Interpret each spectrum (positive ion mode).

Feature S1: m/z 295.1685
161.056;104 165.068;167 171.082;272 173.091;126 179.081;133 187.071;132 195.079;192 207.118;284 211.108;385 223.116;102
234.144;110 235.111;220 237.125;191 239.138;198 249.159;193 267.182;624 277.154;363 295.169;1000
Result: Tentative composition C20H23O2+. A better scan would help confirm this. RT 7.8 min.

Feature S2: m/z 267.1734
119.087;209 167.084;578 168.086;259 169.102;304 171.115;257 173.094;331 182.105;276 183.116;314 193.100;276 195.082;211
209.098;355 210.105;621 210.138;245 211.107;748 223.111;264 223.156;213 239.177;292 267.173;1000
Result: Tentative composition C19H23O+. RT 7.0 min.

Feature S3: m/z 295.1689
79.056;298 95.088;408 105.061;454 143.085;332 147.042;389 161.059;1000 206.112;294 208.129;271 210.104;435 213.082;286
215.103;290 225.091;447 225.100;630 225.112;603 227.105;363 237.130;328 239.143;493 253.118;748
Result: Losses from the precursor: C5H8 to 227.105. Low-mass fragments fit 79.056 C6H7+. Ranked ion formulas (unconfirmed): C15H24ClN4+, score 0.09. RT 8.4 min.

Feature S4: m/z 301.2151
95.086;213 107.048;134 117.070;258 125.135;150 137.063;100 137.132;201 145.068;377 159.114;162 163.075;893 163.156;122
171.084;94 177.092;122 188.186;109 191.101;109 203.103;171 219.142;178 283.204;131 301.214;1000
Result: Ion C20H29O2+, likely [M+H]+ of C20H28O2; structure open. (p = 0.81). RT 9.1 min.
Peak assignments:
  301.214: C20H29O2+ precursor
  283.204: C20H27O+ loss of H2O
  177.092: C11H13O2+
  163.075: C10H11O2+
  137.132: C10H17+
  117.070: C9H9+
  107.048: C7H7O+
  95.086: C7H11+

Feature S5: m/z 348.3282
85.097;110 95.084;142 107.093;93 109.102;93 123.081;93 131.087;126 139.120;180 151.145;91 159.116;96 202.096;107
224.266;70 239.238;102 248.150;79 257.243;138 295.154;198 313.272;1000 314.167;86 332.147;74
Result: Low-mass fragments fit 109.102 C8H13+. Ranked ion formulas (unconfirmed): C23H42NO+, score 0.27. RT 18.5 min.

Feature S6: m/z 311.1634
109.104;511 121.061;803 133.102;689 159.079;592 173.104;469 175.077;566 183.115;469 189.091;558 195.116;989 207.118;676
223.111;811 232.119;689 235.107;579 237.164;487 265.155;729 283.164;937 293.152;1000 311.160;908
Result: Tentative composition C20H23O3+. (p = 0.89). RT 5.8 min.
Peak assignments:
  293.152: C20H21O2+ loss of H2O
  265.155: C19H21O+ loss of CH2O2
  237.164: C18H21+ loss of C2H2O3
  223.111: C16H15O+ loss of C4H8O2
  207.118: C16H15+
  195.116: C15H15+
  189.091: C12H13O2+
  183.115: C14H15+
  159.079: C11H11O+
  133.102: C10H13+

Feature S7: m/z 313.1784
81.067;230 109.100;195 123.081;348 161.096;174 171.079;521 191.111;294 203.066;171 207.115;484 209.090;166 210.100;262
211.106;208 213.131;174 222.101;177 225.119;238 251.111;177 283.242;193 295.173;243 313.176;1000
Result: The ion is C20H25O3+. Some main peaks are unassigned, so the spectrum may be mixed. RT 9.5 min.

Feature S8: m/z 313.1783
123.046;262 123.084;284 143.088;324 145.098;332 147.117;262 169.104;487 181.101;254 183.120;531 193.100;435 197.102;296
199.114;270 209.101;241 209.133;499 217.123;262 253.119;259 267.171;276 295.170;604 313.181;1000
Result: Tentative composition C20H25O3+. Some main peaks are unassigned, so the spectrum may be mixed. RT 8.1 min.

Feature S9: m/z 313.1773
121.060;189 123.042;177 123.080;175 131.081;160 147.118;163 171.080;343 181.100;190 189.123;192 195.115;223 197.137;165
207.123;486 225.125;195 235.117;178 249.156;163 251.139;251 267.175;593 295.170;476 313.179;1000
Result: Tentative composition C20H25O3+. RT 9.1 min.

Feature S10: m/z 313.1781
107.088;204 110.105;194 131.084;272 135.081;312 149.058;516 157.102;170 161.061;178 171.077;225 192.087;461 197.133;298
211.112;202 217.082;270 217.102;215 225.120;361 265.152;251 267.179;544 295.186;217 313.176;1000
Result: The ion is C20H25O3+. A better scan would help confirm this. Some main peaks are unassigned, so the spectrum may be mixed. RT 11.0 min.

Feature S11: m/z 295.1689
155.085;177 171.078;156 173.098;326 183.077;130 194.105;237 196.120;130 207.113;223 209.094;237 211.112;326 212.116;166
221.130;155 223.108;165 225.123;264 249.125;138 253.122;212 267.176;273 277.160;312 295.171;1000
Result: Tentative composition C20H23O2+. A better scan would help confirm this. (p = 0.78). RT 7.0 min.
Peak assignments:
  295.171: C20H23O2+ precursor
  277.160: C20H21O+ loss of H2O
  267.176: C19H23O+ loss of CO
  253.122: C17H17O2+ loss of C3H6
  249.125: C18H17O+ loss of C2H6O
  221.130: C17H17+ loss of C3H6O2
  211.112: C15H15O+ loss of C5H8O
  209.094: C15H13O+ loss of C5H10O
  173.098: C12H13O+
  171.078: C12H11O+
  155.085: C12H11+

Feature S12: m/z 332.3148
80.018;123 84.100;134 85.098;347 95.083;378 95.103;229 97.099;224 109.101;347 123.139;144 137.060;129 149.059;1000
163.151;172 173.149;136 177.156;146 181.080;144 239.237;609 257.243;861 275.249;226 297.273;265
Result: Tentative composition C19H42NO3+. A better scan would help confirm this. Some main peaks are unassigned, so the spectrum may be mixed. RT 12.6 min.

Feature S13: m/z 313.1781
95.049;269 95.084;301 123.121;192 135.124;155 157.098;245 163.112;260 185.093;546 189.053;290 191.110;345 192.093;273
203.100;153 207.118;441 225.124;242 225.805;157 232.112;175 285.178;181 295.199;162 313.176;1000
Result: Tentative composition C20H25O3+. Some main peaks are unassigned, so the spectrum may be mixed. RT 4.1 min.

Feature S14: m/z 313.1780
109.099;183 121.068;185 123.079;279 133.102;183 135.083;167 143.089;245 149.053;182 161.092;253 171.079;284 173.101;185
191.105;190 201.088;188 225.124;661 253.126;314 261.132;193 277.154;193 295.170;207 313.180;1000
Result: Tentative composition C20H25O3+. RT 12.5 min.

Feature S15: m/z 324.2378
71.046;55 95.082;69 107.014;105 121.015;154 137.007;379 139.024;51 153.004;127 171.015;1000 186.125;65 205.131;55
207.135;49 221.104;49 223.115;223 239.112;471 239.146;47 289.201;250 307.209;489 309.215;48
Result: Losses from the precursor: NH3 to 307.209, H2O + NH3 to 289.201. RT 17.9 min.

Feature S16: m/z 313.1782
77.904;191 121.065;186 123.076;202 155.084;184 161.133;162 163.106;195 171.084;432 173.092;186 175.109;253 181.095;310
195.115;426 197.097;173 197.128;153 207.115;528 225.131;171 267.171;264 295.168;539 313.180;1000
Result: Ion C20H25O3+, likely [M+H]+ of C20H24O3; structure open. Some main peaks are unassigned, so the spectrum may be mixed. RT 10.1 min.

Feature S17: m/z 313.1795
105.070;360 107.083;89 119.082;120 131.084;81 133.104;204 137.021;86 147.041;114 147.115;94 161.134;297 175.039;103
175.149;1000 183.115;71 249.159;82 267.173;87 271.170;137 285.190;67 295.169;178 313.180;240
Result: Tentative composition C20H25O3+. This ion alone may not settle the call. (p = 0.87). RT 4.9 min.
Peak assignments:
  313.180: C20H25O3+ precursor
  295.169: C20H23O2+ loss of H2O
  271.170: C18H23O2+ loss of C2H2O
  267.173: C19H23O+ loss of CH2O2
  183.115: C14H15+
  175.149: C13H19+
  175.039: C10H7O3+
  161.134: C12H17+
  147.115: C11H15+
  131.084: C10H11+
  105.070: C8H9+

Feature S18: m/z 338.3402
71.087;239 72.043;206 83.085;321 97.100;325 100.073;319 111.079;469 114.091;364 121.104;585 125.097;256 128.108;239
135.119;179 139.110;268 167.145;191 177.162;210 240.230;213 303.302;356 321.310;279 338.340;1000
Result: Tentative composition C22H44NO+. (p = 0.90). RT 14.2 min.
Peak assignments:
  338.340: C22H44NO+ precursor
  303.302: C22H39+ loss of H2O + NH3
  240.230: C15H30NO+ loss of C7H14
  177.162: C13H21+
  139.110: C9H15O+
  128.108: C7H14NO+
  125.097: C8H13O+
  114.091: C6H12NO+
  111.079: C7H11O+
  97.100: C7H13+
  83.085: C6H11+
  72.043: C3H6NO+
  71.087: C5H11+

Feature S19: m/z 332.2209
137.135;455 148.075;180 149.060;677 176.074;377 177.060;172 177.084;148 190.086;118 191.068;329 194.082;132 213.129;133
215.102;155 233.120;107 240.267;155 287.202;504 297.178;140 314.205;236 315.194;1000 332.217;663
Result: Tentative composition C20H30NO3+. (p = 0.82). RT 8.2 min.
Peak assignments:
  315.194: C20H27O3+ loss of NH3
  287.202: C19H27O2+ loss of CH3NO
  213.129: C15H17O+
  194.082: C10H12NO3+
  191.068: C11H11O3+
  190.086: C11H12NO2+
  149.060: C9H9O2+
  148.075: C9H10NO+

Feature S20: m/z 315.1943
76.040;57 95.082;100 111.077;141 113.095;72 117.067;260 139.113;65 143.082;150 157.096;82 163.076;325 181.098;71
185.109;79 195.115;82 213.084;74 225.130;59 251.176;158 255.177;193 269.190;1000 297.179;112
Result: Ion C20H27O3+, likely [M+H]+ of C20H26O3; structure open. (p = 0.79). RT 4.7 min.
Peak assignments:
  269.190: C19H25O+ loss of CH2O2
  255.177: C18H23O+ loss of C2H4O2
  251.176: C19H23+ loss of CH2O2 + H2O
  195.115: C15H15+
  163.076: C10H11O2+
  139.113: C9H15O+
  113.095: C7H13O+

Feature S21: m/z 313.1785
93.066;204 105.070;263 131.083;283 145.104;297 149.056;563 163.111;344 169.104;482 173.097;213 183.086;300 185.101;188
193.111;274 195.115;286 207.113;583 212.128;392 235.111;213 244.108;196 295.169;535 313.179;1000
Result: Tentative composition C20H25O3+. Some main peaks are unassigned, so the spectrum may be mixed. RT 7.3 min.

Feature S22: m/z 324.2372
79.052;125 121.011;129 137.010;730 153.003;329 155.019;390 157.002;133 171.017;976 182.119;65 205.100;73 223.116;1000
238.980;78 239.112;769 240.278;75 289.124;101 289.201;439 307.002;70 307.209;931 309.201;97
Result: Losses from the precursor: NH3 to 307.209, H2O + NH3 to 289.201. RT 19.1 min.

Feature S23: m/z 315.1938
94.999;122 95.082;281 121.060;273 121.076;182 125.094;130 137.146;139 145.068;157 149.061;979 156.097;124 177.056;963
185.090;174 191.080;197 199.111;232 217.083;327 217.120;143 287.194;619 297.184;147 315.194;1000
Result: Tentative composition C20H27O3+. RT 8.2 min.

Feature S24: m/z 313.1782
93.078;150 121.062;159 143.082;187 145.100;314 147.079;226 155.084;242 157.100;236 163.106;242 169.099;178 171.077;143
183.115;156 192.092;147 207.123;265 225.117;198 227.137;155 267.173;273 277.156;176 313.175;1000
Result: The ion is C20H25O3+. RT 6.8 min.

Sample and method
Source: Euphorbia abdelkuri
Instrument: Maxis II q-TOF
Preparation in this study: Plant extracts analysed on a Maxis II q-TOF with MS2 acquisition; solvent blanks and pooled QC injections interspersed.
Project: Various plant parts
Keywords: Euphorbia, LC-MS
